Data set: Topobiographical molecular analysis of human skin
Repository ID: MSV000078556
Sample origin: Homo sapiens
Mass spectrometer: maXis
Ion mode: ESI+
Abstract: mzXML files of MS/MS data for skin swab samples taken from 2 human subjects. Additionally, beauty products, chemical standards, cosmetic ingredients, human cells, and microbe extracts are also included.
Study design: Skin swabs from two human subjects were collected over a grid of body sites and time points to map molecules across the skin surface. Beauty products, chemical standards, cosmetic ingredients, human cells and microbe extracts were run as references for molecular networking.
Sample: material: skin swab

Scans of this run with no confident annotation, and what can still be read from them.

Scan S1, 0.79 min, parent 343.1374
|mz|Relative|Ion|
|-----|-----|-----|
|341.2562|23||
|341.1802|21||
|327.0713|38||
|301.1373|22||
|269.0772|22||
|265.2071|24||
|232.0399|26||
|222.1120|24||
|201.0340|27||
|189.8781|22||
|173.9956|23||
|166.0812|28||
|165.0776|47||
|164.0763|148||
|163.0731|1000|C10H11O2+|
|157.0752|22||
|124.0503|26||
|116.0696|28||
|111.0445|27||
|107.0358|23||
|105.0315|488|C7H5O+|
Ion formula probably C16H23O8+.
Structure candidates for C16H22O8 [M+H]+, most likely first: O=C(OCCCOC1OC(CO)C(O)C(O)C1O)c1ccccc1 (in silico), p=0.10; something else, p=0.90

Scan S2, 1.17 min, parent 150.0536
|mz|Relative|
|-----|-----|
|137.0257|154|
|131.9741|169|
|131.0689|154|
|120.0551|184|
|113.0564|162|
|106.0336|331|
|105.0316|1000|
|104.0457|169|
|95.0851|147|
Ion formula probably C8H8NO2+. A better scan would help confirm this.

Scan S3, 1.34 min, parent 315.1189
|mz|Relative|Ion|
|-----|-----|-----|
|313.1534|28||
|313.0100|46||
|291.0490|27||
|275.0520|26||
|249.1243|26||
|247.0294|31||
|237.0394|31||
|209.1424|26||
|209.1194|30||
|207.0774|27||
|203.0546|33||
|195.0495|30||
|185.1195|27||
|178.0921|62||
|177.0885|294|C11H13O2+|
|152.0626|26||
|150.0606|133||
|149.0583|1000|C9H9O2+|
|146.9914|27||
|106.0378|56||
|105.0321|490|C7H5O+|
[M+H]+ of C18H18O5; a weak lead is Diethylene glycol dibenzoate, O=C(OCCOCCOC(=O)c1ccccc1)c1ccccc1 or something close to it. A better scan would help confirm this.
Structure candidates for C18H18O5 [M+H]+, most likely first: Diethylene glycol dibenzoate, O=C(OCCOCCOC(=O)c1ccccc1)c1ccccc1, p=0.27; something else, p=0.73
